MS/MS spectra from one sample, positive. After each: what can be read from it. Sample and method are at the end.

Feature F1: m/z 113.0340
53.002/3  56.964/7  57.033/2  62.929/9  67.054/6  68.013/7 [C3H2NO+ loss of CH3NO]  70.028/100 [C3H4NO+ loss of HNCO]  70.065/2  71.049/3  95.023/8 [C4H3N2O+ loss of H2O]  96.007/64 [C4H2NO2+ loss of NH3]  113.034/81 [C4H5N2O2+ precursor]
Annotation: [M+H]+ of C4H4N2O2; best candidate, uncertain: Uracil, O=c1cc[nH]c(=O)[nH]1. Likely class: Diazines. It comes off at 6.0 min.
Chance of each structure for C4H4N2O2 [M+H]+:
- 61% Uracil, O=c1cc[nH]c(=O)[nH]1
- 39% other

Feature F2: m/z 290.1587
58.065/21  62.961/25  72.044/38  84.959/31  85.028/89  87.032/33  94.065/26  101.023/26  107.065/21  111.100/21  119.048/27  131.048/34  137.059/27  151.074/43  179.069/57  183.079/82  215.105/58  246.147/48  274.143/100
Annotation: Composition C13H24NO6+; not identified further. A better scan would help confirm this. It comes off at 6.1 min.

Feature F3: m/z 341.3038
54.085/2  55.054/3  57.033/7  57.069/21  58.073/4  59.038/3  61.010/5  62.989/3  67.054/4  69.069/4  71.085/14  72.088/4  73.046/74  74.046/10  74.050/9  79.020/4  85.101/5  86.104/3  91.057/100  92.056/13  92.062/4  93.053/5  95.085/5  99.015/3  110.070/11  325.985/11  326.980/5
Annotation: Composition C21H41O3+; not identified further. A better scan would help confirm this. Much of the strong signal is not assigned to this ion. It comes off at 6.0 min.

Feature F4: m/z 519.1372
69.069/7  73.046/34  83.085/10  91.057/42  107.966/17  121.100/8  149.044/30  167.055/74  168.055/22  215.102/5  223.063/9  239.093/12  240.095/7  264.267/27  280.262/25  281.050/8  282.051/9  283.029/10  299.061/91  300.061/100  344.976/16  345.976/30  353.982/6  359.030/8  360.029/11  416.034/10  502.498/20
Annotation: Likely siloxane background ion. A better scan would help confirm this. It comes off at 6.0 min.

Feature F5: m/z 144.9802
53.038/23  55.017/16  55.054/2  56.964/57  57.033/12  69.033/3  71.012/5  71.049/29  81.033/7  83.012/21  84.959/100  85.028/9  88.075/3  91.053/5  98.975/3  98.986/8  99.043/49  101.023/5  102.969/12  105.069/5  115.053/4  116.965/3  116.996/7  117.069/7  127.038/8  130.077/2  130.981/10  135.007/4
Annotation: Mass differences fit C2H2O to 102.969, C2H4O2 to 84.959. Low-mass fragments fit 83.012 C4H3O2+. It comes off at 6.0 min.

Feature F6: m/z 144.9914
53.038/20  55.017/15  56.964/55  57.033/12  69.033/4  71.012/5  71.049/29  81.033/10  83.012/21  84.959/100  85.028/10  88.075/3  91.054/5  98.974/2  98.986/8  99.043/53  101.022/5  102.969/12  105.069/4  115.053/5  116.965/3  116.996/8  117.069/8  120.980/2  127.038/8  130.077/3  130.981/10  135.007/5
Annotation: Low-mass fragments fit 83.012 C4H3O2+. It comes off at 6.0 min.

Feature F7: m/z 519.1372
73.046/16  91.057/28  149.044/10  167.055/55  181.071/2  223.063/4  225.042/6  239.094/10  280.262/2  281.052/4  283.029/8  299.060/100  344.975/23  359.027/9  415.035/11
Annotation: Likely siloxane background ion. It comes off at 6.0 min.

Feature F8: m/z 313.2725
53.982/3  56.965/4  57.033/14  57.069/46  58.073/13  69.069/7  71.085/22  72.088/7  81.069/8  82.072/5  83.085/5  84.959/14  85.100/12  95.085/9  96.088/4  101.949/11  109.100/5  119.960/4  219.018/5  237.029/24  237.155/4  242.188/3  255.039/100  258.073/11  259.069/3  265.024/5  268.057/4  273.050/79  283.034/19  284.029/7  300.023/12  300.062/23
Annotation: C19H37O3+; most likely C19H36O3 as [M+H]+. No structure assigned. Much of the strong signal is not assigned to this ion. It comes off at 6.1 min.

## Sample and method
Species: Homo sapiens
Instrument: Orbitrap Fusion Lumos
Sample: extract: cold ethanol protein precipitation; method: C18 HSS T3, positive mode; material: plasma (NIST RM 8231 suite); group: suite 2 material B
Dataset: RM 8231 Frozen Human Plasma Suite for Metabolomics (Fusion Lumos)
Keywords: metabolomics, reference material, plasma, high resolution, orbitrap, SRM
